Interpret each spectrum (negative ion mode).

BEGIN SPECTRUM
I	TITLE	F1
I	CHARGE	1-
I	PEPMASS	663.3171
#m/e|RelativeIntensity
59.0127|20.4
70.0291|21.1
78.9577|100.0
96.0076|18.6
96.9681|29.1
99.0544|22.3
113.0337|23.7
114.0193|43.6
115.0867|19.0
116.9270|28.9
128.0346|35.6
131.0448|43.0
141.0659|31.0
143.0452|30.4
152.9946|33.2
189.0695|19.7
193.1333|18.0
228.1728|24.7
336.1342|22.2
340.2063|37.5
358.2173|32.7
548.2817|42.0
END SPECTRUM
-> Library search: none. No confident formula. Small ions: 143.0452 C5H7N2O3-, 141.0659 C6H9N2O2-, 128.0346 C5H6NO3-, 115.0867 C5H11N2O-, 114.0193 C4H4NO3-, 96.0076 C4H2NO2-, 70.0291 C3H4NO-, 59.0127 C2H3O2-.

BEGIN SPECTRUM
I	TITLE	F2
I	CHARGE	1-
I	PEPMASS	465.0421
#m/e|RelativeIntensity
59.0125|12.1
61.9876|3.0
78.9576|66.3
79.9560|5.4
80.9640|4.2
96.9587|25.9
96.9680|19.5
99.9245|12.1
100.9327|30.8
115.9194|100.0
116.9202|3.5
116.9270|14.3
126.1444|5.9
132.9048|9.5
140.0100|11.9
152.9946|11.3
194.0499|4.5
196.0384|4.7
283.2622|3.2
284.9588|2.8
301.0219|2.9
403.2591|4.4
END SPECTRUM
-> Reads as inorganic or metal-containing ion.

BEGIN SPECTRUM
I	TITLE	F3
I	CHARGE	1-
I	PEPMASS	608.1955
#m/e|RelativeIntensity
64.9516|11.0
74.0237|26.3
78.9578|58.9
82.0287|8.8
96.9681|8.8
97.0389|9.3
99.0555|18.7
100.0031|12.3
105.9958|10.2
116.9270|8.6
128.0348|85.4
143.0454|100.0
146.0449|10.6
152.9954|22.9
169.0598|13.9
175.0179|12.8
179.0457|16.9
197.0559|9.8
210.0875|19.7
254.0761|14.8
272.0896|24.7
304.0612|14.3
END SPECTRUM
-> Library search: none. No confident formula. Small ions: 169.0598 C7H9N2O3-, 146.0449 C5H8NO4-, 143.0454 C5H7N2O3-, 128.0348 C5H6NO3-, 100.0031 C3H2NO3-, 99.0555 C4H7N2O-, 82.0287 C4H4NO-, 74.0237 C2H4NO2-. Possible markers: 74.0237 (glycinate).

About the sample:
Source given for the study: Rattus norvegicus
Acquired on: Thermo Q Exactive HF-X Orbitrap
Method: negative ion mode, reversed phase HSS T3
Sample: chromatography: Reversed phase; ACQUITY UPLC HSS T3 (100 x 2.1mm,1.8um); material: Rat H9C2 cell line
Project: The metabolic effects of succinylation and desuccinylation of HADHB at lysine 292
